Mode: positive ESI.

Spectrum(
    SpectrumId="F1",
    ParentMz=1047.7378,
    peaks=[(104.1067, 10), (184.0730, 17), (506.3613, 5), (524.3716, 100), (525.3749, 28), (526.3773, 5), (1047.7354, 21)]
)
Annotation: Ion formula C52H109N2O14P2+; adduct and structure open. Much of the strong signal is not assigned to this ion. tR 7.1 min.

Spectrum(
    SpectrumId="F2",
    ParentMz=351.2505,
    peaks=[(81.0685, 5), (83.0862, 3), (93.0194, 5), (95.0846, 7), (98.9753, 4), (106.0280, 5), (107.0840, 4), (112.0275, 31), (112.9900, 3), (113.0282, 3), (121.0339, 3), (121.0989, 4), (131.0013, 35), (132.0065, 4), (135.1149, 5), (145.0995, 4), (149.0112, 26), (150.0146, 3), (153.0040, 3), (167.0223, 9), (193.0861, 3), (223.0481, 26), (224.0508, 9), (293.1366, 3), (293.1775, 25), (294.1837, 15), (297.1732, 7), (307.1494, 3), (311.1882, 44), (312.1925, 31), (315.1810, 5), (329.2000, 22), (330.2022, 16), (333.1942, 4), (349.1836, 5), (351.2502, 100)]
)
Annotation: Ion formula C19H36NaO4+; adduct and structure open. Another ion of the same compound would help confirm this. Much of the strong signal is not assigned to this ion. tR 7.3 min.

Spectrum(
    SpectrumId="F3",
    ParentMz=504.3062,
    peaks=[(95.0852, 4), (97.1013, 4, "C7H13+"), (111.1172, 2), (120.9659, 39), (145.9987, 3), (164.0079, 38, "C2H8NNaO4P+"), (195.0023, 5, "C3H9NaO6P+"), (285.2790, 5, "C18H37O2+"), (341.3048, 100, "C21H41O3+"), (342.3076, 24), (343.3129, 5), (363.2864, 4, "C21H40NaO3+"), (461.2627, 46, "C21H43NaO7P+"), (462.2668, 13), (504.3059, 11, "C23H48NNaO7P+ (precursor)")]
)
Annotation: Probably LPE 18:0, C23H48NO7P, as [M+Na]+. Confidence 0.77. tR 6.9 min.

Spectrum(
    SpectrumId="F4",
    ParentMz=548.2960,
    peaks=[(95.0843, 2), (120.9647, 10), (146.9811, 24, "C2H5NaO4P+"), (176.9929, 7), (184.0737, 2), (189.9869, 5, "C3H6NNaO5P+"), (195.0024, 14, "C3H9NaO6P+"), (207.9977, 27, "C3H8NNaO6P+"), (282.0355, 3), (341.3051, 83, "C21H41O3+"), (342.3083, 20), (343.3136, 4), (381.2972, 8), (443.2527, 25), (444.2581, 6), (461.2640, 100), (462.2686, 25), (463.2672, 4), (477.2267, 3), (487.2794, 16, "C23H45NaO7P+"), (488.2805, 4), (546.3514, 4), (548.2952, 33, "C24H48NNaO9P+ (precursor)")]
)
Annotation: Tentatively the lipid LPS 18:0 (C24H48NO9P, [M+Na]+). Confidence 0.60. tR 7.0 min.

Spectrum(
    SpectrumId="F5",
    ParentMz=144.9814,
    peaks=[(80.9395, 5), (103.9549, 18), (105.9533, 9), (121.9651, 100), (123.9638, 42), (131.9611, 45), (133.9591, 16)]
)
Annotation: Likely inorganic or metal-containing ion. Confidence 0.80. tR 6.6 min.

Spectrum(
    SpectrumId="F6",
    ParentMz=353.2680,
    peaks=[(79.0538, 18, "C6H7+"), (81.0702, 55, "C6H9+"), (83.0862, 13, "C6H11+"), (91.0539, 30, "C7H7+"), (93.0701, 90, "C7H9+"), (95.0851, 100, "C7H11+"), (105.0706, 25), (107.0855, 65, "C8H11+"), (109.1020, 62), (117.0696, 21, "C9H9+"), (119.0848, 28, "C9H11+"), (121.1010, 71, "C9H13+"), (122.1051, 11), (123.1148, 28), (131.0851, 49, "C10H11+"), (133.1012, 27, "C10H13+"), (135.1166, 74, "C10H15+"), (137.1348, 14), (145.1004, 39, "C11H13+"), (147.1163, 16, "C11H15+"), (149.1319, 31, "C11H17+"), (159.1171, 29, "C12H15+"), (161.1323, 43, "C12H17+"), (163.1487, 22), (173.1315, 29, "C13H17+"), (174.1362, 14), (175.1483, 10, "C13H19+"), (177.1623, 12, "C13H21+"), (187.1478, 16, "C14H19+"), (201.1643, 16), (243.2104, 22, "C18H27+"), (261.2219, 87), (262.2238, 16), (293.1360, 11), (351.2457, 13), (353.2663, 27, "C21H37O4+ (precursor)")]
)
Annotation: Tentatively the lipid MG 18:3 (C21H36O4, [M+H]+). Confidence 0.56. tR 7.2 min.

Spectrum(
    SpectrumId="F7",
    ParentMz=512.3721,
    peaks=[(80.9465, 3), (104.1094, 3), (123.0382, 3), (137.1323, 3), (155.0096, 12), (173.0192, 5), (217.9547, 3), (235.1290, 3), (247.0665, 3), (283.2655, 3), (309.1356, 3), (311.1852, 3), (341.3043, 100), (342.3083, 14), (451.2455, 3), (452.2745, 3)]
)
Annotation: Tentative formulas, best first: C25H55NO7P+ 0.17. tR 7.4 min.

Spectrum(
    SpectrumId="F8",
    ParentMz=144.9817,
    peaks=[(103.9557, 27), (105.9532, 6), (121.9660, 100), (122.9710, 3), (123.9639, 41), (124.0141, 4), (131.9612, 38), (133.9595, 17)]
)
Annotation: Likely inorganic or metal-containing ion. Confidence 0.80. tR 7.4 min.

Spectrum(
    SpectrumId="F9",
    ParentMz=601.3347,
    peaks=[(155.0099, 13, "C3H8O5P+"), (184.0727, 3), (261.0362, 4, "C6H14O9P+"), (267.2708, 3), (341.3053, 100, "C21H41O3+"), (342.3089, 21), (343.3097, 5), (421.2681, 2), (515.1785, 2)]
)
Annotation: Probably LPI 18:0, C27H53O12P, as [M+H]+. Confidence 0.77. tR 6.9 min.

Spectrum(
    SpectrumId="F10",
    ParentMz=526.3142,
    peaks=[(85.1012, 2), (86.0968, 2), (88.0395, 7, "C3H6NO2+"), (95.0850, 2), (98.9837, 7, "H4O4P+"), (106.0497, 3), (109.1009, 2), (124.9995, 3), (155.0098, 18, "C3H8O5P+"), (173.0204, 11, "C3H10O6P+"), (184.0728, 82, "C5H15NO4P+"), (185.0759, 5), (267.2672, 4), (341.3048, 100, "C21H41O3+"), (342.3082, 25), (343.3114, 3), (354.3002, 13, "C21H40NO3+"), (355.3034, 3), (421.2704, 3)]
)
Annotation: Tentatively the lipid LPS 18:0 (C24H48NO9P, [M+H]+). Confidence 0.57. tR 7.0 min.

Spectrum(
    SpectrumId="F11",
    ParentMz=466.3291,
    peaks=[(98.9857, 5), (119.0876, 4), (123.0413, 3), (155.0106, 14, "C3H8O5P+"), (195.0623, 2), (294.3156, 100, "C20H40N+"), (295.3199, 24), (296.3219, 3), (312.3261, 34, "C20H42NO+"), (313.3294, 9), (392.2932, 8), (448.3221, 8), (463.2985, 3), (466.3308, 12, "C23H49NO6P+ (precursor)")]
)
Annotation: Tentatively the lipid LPE O-18:1 (C23H48NO6P, [M+H]+). Another ion of the same compound would help confirm this. Confidence 0.67. tR 7.2 min.

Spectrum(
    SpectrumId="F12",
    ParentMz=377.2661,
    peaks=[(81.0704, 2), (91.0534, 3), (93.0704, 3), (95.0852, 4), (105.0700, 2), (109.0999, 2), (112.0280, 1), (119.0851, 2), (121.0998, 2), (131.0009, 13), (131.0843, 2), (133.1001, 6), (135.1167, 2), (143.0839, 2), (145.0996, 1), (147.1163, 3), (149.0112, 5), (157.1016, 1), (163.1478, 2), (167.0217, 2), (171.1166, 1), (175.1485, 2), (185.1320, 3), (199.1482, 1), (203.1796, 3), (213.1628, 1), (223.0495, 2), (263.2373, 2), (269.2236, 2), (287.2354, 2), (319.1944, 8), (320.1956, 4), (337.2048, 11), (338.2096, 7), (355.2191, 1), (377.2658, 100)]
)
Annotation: Ion formula C21H38NaO4+; adduct and structure open. Another ion of the same compound would help confirm this. tR 7.5 min.

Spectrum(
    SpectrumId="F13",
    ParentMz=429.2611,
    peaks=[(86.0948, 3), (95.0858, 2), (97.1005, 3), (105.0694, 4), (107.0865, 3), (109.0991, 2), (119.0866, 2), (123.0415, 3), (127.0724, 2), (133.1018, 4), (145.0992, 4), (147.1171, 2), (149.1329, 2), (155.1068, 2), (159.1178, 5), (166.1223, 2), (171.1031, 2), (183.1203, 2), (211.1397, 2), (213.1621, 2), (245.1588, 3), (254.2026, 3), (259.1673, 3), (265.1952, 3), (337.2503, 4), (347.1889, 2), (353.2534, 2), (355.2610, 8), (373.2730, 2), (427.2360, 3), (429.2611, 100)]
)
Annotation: Neutral losses: C2H2O3 to 355.2610. Small ions: 166.1223 C10H16NO+, 155.1068 C9H15O2+, 105.0694 C8H9+, 97.1005 C7H13+, 95.0858 C7H11+. tR 4.9 min.

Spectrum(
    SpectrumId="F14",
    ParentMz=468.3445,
    peaks=[(75.0438, 10, "C3H7O2+"), (85.1008, 22, "C6H13+"), (97.0986, 4), (98.9837, 100, "H4O4P+"), (99.1165, 7, "C7H15+"), (111.1165, 7, "C8H15+"), (123.0395, 4), (124.0156, 16, "C2H7NO3P+"), (127.1480, 5, "C9H19+"), (140.0686, 3), (141.1624, 4), (142.0251, 44, "C2H9NO4P+"), (155.0101, 72, "C3H8O5P+"), (155.1779, 4), (163.0721, 3), (173.0208, 65, "C3H10O6P+"), (174.0233, 3), (181.0794, 3), (183.2089, 5), (207.0978, 3), (209.0787, 4), (221.1120, 3), (253.2866, 5), (283.2966, 3), (294.3157, 11, "C20H40N+"), (295.3137, 4), (312.3242, 3), (327.3255, 55, "C21H43O2+"), (328.3316, 13), (335.1808, 7), (370.3626, 3), (407.2965, 4), (425.3026, 62, "C21H46O6P+"), (426.3064, 20), (427.3235, 3), (468.3471, 6, "C23H51NO6P+ (precursor)")]
)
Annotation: Tentatively the lipid LPE O-18:0 (C23H50NO6P, [M+H]+). Confidence 0.51. tR 7.2 min.

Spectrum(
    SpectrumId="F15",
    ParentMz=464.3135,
    peaks=[(95.0853, 4), (98.9845, 3), (155.0102, 8, "C3H8O5P+"), (173.0202, 4, "C3H10O6P+"), (292.2995, 100, "C20H38N+"), (293.3034, 28), (294.3055, 2), (296.2945, 4), (310.3098, 36, "C20H40NO+"), (311.3132, 9), (327.2900, 25), (390.2795, 9), (446.2998, 8, "C23H45NO5P+"), (447.3053, 3), (464.3117, 12, "C23H47NO6P+ (precursor)")]
)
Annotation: Tentatively the lipid LPE O-18:2 (C23H46NO6P, [M+H]+). Confidence 0.55. tR 6.7 min.

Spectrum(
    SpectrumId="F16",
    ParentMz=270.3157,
    peaks=[(84.9585, 2), (102.1283, 3, "C6H16N+"), (118.9180, 1), (154.9387, 1), (184.2043, 3), (186.2208, 31, "C12H28N+"), (187.2269, 3), (234.9349, 1), (270.3148, 100, "C18H40N+ (precursor)")]
)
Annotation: Ion formula C18H40N+; adduct and structure open. Class: Organonitrogen compounds. This scan alone may not settle the call. Confidence 0.97. tR 6.3 min.

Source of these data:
Organism: Mus musculus
Instrument: maXis
Preparation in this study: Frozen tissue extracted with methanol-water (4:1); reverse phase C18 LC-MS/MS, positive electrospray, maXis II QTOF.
Extract: methanol-water (4:1)
Material: small intestine
Medium: protein restricted
Method: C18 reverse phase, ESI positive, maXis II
Treatment: gavage of labeled Phe-CA
Sex: male
Latitude and longitude as deposited: 32.88 N, 117.23 W
Study: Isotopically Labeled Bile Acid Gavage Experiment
